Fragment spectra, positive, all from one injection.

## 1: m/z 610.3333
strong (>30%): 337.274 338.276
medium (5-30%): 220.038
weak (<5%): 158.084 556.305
Tentative formulas, best first: C26H54NNaO11P+ 0.14. Retention time: 6.6 min.

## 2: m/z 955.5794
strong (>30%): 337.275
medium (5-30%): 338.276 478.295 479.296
Tentative composition C46H89N2O14P2+. Likely class: Glycerophospholipids. Retention time: 6.7 min.

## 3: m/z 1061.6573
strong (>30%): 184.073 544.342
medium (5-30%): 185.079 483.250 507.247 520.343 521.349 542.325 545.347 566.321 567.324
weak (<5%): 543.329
Tentative composition C52H100N2NaO14P2+. Much of the strong signal is not assigned to this ion. Retention time: 6.7 min.

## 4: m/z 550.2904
strong (>30%): 120.966 164.008 [C2H8NNaO4P+] 387.290 [C25H39O3+] 409.271 507.248 [C25H41NaO7P+ loss of C2H5N]
medium (5-30%): 93.070 [C7H9+] 145.997 [C2H6NNaO3P+] 195.003 [C3H9NaO6P+] 388.295 389.302 410.278 505.208 508.254 550.292 [C27H46NNaO7P+ precursor]
Likely the lipid LPE 22:5 (C27H46NO7P, [M+Na]+). Retention time: 6.8 min.

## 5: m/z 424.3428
strong (>30%): 85.029 [C4H5O2+] 424.342 [C25H46NO4+ precursor]
medium (5-30%): 144.097
weak (<5%): 95.086 [C7H11+]
Ion formula C25H46NO4+; adduct and structure open. Likely class: Fatty Acyls. Retention time: 7.2 min.

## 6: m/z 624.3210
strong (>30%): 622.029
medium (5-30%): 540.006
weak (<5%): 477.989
Tentative composition C28H50NO14+. The call may need more than this one scan. Much of the strong signal is not assigned to this ion. Retention time: 7.3 min.

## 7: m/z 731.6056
strong (>30%): 184.073 [C5H15NO4P+]
medium (5-30%): 185.075 339.285
Ion formula C41H84N2O6P+; adduct and structure open. Likely class: Sphingolipids. Retention time: 8.3 min.

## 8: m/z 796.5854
strong (>30%): 184.074
medium (5-30%): 146.982 611.465 [C32H68O8P+] 735.453 735.526 [C43H76O7P+ loss of C2H7NO] 737.480 794.532 794.606 796.584 [C45H83NO8P+ precursor]
weak (<5%): 185.077 614.522 [C36H73NO4P+]
Likely formula C45H82NO8P ([M+H]+, ion C45H83NO8P+). Likely class: Glycerophospholipids. Retention time: 9.7 min.

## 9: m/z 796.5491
strong (>30%): 146.982 184.074 [C5H15NO4P+]
medium (5-30%): 86.099 246.088 [C10H17NO4P+] 611.459 [C32H68O8P+] 613.487 613.516 [C40H69O4+] 708.455 [C39H67NO8P+ loss of C5H12O] 735.457 735.527 737.512 [C42H74O8P+ loss of C2H5NO] 738.505 [C41H73NO8P+ loss of C3H6O] 794.603 796.560
Likely formula C44H78NO9P ([M+H]+, ion C44H79NO9P+). Likely class: Glycerophospholipids. Retention time: 10.3 min.

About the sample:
Source given for the study: food metagenome
Instrument: maXis
Strain: organic, Sun Fed Ranch
Extract: ethanol-water (19:1)
Material: ground meat
Method: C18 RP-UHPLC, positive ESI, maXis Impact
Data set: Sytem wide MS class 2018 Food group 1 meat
Keywords: meat, food, GFOP
MassIVE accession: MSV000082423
